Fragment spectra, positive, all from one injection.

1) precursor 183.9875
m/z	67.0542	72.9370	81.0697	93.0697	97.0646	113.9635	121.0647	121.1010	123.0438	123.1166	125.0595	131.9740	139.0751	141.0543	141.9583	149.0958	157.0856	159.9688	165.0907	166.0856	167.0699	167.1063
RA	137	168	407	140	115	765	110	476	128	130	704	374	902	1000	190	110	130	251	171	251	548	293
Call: Unassigned. Retention time: 1.9 min.

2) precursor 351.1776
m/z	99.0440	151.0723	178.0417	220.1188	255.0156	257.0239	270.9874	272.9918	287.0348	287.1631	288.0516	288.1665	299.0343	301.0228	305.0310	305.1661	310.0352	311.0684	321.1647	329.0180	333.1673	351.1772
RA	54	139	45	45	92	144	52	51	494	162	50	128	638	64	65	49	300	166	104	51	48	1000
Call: Ion formula C17H28NaO6+; adduct and structure open. This ion alone may not settle the call. Much of the strong signal is not assigned to this ion. Retention time: 1.9 min.

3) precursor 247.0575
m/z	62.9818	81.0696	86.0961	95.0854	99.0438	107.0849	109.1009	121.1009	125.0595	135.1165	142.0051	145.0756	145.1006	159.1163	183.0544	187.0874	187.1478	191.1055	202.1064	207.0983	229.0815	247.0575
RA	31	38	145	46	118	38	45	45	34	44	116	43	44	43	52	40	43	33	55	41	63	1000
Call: By mass alone: 125.0595 C7H9O2+, 107.0849 C8H11+, 99.0438 C5H7O2+, 95.0854 C7H11+, 86.0961 C5H12N+, 81.0696 C6H9+. Often a marker: 86.0961 (leucine or isoleucine immonium); isomers are possible. Retention time: 2.0 min.

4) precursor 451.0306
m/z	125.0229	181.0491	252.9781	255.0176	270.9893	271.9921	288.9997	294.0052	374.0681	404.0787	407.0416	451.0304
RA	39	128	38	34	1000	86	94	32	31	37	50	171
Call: Tentative formulas, best first: C19H18Cl2NaO7+, score 0.16. Retention time: 2.0 min.

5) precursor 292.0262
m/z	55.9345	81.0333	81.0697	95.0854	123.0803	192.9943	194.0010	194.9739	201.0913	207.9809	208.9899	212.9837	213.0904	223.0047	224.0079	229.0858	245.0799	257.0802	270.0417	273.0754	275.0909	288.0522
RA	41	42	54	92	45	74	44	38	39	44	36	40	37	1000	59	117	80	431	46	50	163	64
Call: By mass alone: 81.0697 C6H9+. Retention time: 2.2 min.

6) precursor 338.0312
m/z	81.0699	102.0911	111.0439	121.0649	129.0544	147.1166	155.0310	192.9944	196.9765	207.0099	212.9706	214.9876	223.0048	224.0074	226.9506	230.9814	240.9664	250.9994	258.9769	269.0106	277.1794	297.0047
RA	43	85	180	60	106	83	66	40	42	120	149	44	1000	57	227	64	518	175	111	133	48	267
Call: By mass alone: 129.0544 C6H9O3+, 121.0649 C8H9O+, 111.0439 C6H7O2+, 102.0911 C5H12NO+. Retention time: 2.2 min.

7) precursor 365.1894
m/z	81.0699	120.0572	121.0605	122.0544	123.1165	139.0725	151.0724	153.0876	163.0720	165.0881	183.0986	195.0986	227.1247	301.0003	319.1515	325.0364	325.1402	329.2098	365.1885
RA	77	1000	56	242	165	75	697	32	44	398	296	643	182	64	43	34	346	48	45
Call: By mass alone: 123.1165 C9H15+, 81.0699 C6H9+. Retention time: 2.3 min.

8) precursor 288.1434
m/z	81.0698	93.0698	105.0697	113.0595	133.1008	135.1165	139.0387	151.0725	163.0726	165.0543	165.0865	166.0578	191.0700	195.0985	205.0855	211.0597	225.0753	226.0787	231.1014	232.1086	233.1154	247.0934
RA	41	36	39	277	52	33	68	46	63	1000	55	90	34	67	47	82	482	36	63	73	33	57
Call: Ion formula C13H22NO6+; adduct and structure open. A better scan would help confirm this. Retention time: 2.4 min.

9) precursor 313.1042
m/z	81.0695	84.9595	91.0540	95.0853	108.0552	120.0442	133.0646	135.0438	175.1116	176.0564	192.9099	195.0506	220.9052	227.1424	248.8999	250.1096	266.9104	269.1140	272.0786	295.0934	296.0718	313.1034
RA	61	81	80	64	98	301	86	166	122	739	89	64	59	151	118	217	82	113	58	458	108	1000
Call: Likely Pteroic acid, Nc1nc(O)c2nc(CNc3ccc(C(=O)O)cc3)cnc2n1 (C14H12N6O3, [M+H]+). Retention time: 2.4 min.
Peaks:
  313.1034 C14H13N6O3+ (precursor)
  295.0934 C14H11N6O2+
  269.1140 C13H13N6O+
  195.0506 C7H7N4O3+
  176.0564 C7H6N5O+
  135.0438 C8H7O2+
  133.0646 C9H9O+
  120.0442 C7H6NO+
  108.0552 C5H6N3+
  91.0540 C7H7+
  81.0695 C6H9+
Possible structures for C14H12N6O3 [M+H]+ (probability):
  0.89 Pteroic acid, Nc1nc(O)c2nc(CNc3ccc(C(=O)O)cc3)cnc2n1
  0.11 other

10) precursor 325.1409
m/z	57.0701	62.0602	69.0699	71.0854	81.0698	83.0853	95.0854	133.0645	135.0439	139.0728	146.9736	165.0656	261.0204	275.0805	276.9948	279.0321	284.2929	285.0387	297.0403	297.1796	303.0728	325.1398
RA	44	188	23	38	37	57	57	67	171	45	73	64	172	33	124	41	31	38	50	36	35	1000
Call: Ion formula C18H22NaO4+; adduct and structure open. This ion alone may not settle the call. Retention time: 2.5 min.

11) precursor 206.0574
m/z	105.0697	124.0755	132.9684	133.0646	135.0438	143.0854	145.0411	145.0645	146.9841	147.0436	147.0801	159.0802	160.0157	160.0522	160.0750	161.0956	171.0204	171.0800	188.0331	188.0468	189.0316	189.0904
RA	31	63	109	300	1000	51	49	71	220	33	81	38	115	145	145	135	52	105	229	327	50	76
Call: Best ion formula, uncertain: C8H13ClNO3+. Retention time: 2.5 min.
Peaks:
  189.0316 C8H10ClO3+
  188.0468 C8H11ClNO2+
  171.0204 C8H8ClO2+
  160.0522 C7H11ClNO+
  160.0157 C6H7ClNO2+
  146.9841 C5H4ClO3+
  145.0411 C7H10ClO+
  132.9684 C4H2ClO3+
  124.0755 C7H10NO+

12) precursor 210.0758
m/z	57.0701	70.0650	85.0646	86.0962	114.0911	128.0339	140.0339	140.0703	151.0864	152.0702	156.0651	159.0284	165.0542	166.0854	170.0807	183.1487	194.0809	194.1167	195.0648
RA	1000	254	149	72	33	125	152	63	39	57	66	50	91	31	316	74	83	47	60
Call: Best ion formula, uncertain: C10H12NO4+. Retention time: 2.6 min.
Peaks:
  165.0542 C9H9O3+
  156.0651 C7H10NO3+
  152.0702 C8H10NO2+
  140.0703 C7H10NO2+
  140.0339 C6H6NO3+
  128.0339 C5H6NO3+
  85.0646 C5H9O+
  70.0650 C4H8N+
  57.0701 C4H9+

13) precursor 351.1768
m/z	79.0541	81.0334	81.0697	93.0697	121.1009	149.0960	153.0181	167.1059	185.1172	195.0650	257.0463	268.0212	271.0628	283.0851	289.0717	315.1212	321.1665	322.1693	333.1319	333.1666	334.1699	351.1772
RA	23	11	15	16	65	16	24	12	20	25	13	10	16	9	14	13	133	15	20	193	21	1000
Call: Ion C17H28NaO6+, likely [M+Na]+ of C17H28O6; structure open. Retention time: 2.7 min.
Peaks:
  351.1772 C17H28NaO6+ (precursor)
  333.1666 C17H26NaO5+
  321.1665 C16H26NaO5+
  195.0650 C10H11O4+
  185.1172 C10H17O3+
  167.1059 C10H15O2+
  153.0181 C7H5O4+
  149.0960 C10H13O+
  121.1009 C9H13+
  93.0697 C7H9+
  81.0697 C6H9+
  81.0334 C5H5O+
  79.0541 C6H7+

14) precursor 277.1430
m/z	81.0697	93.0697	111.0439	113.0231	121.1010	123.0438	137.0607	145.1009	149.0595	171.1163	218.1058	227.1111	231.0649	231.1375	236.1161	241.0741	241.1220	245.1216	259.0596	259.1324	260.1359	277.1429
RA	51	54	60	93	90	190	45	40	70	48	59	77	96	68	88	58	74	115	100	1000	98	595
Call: Best ion formula, uncertain: C16H21O4+. Retention time: 2.7 min.
Peaks:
  277.1429 C16H21O4+ (precursor)
  259.1324 C16H19O3+
  241.1220 C16H17O2+
  231.1375 C15H19O2+
  171.1163 C13H15+
  149.0595 C9H9O2+
  145.1009 C11H13+
  123.0438 C7H7O2+
  121.1010 C9H13+
  113.0231 C5H5O3+
  111.0439 C6H7O2+
  93.0697 C7H9+
  81.0697 C6H9+

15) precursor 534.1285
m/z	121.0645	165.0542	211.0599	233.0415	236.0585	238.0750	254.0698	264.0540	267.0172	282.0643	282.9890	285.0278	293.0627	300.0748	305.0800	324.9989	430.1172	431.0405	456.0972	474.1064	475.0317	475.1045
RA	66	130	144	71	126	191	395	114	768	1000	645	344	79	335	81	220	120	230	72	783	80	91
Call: Losses from the precursor: C2H4O2 to 474.1064. By mass alone: 121.0645 C8H9O+. Retention time: 2.8 min.

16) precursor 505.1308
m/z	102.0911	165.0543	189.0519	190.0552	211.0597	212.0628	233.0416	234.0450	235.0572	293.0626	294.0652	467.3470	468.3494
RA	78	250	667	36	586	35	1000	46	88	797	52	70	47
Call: Ion C22H26NaO12+, likely [M+Na]+ of C22H26O12; structure open. Retention time: 2.8 min.
Peaks:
  293.0626 C12H14NaO7+
  235.0572 C10H12NaO5+
  233.0416 C10H10NaO5+
  211.0597 C10H11O5+
  189.0519 C9H10NaO3+
  165.0543 C9H9O3+

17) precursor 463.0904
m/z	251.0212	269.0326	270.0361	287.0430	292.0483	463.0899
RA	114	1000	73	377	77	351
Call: Tentative formulas, best first: C19H19N4O8S+, score 0.27. Retention time: 2.8 min.

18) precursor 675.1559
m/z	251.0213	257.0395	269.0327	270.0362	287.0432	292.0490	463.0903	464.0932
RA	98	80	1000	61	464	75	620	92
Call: Tentative formulas, best first: C26H36NaO17S+, score 0.33. Retention time: 2.9 min.

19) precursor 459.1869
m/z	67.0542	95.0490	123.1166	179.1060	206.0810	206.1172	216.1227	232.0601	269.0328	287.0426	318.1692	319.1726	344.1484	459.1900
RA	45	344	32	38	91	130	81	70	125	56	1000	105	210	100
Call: Losses from the precursor: C2H8NO4P to 318.1692. By mass alone: 95.0490 C6H7O+. Tentative formulas, best first: C22H27N4O7+, score 0.12. Retention time: 2.9 min.

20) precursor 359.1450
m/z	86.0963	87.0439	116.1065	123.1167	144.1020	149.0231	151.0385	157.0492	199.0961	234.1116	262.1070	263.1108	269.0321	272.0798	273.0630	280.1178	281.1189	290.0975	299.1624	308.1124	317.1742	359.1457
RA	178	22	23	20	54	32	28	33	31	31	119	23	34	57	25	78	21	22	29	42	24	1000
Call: By mass alone: 157.0492 C7H9O4+, 144.1020 C7H14NO2+, 123.1167 C9H15+, 116.1065 C6H14NO+, 87.0439 C4H7O2+, 86.0963 C5H12N+. Often a marker: 86.0963 (leucine or isoleucine immonium); isomers are possible. Retention time: 2.9 min.

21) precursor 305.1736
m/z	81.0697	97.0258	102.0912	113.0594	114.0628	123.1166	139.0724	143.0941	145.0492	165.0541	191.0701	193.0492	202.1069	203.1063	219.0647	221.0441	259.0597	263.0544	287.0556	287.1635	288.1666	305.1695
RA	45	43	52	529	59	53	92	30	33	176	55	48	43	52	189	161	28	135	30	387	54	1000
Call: Losses from the precursor: H2O to 287.1635. Tentative formulas, best first: C18H25O4+, score 0.90. If C18H25O4+: peaks explained: 287.1635 C18H23O3+, 219.0647 C12H11O4+, 203.1063 C13H15O2+, 193.0492 C10H9O4+, 191.0701 C11H11O3+, 165.0541 C9H9O3+, 145.0492 C6H9O4+, 123.1166 C9H15+, 113.0594 C6H9O2+, 81.0697 C6H9+. Retention time: 2.9 min.

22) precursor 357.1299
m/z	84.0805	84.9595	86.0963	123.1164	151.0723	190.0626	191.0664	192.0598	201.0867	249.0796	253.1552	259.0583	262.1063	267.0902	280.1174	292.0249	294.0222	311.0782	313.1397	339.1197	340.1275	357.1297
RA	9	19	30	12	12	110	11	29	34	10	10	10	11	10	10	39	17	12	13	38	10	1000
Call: Losses from the precursor: H2O to 339.1197, CO2 to 313.1397. By mass alone: 123.1164 C9H15+, 86.0963 C5H12N+, 84.0805 C5H10N+. Often a marker: 86.0963 (leucine or isoleucine immonium); isomers are possible. Retention time: 3.0 min.

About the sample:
Organism or sample type: Alternaria
Mass spectrometer: Q Exactive
Sample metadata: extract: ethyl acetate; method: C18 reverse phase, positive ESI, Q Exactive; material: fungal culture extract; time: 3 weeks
Study: Chemical and Genetic Fungal Diversity
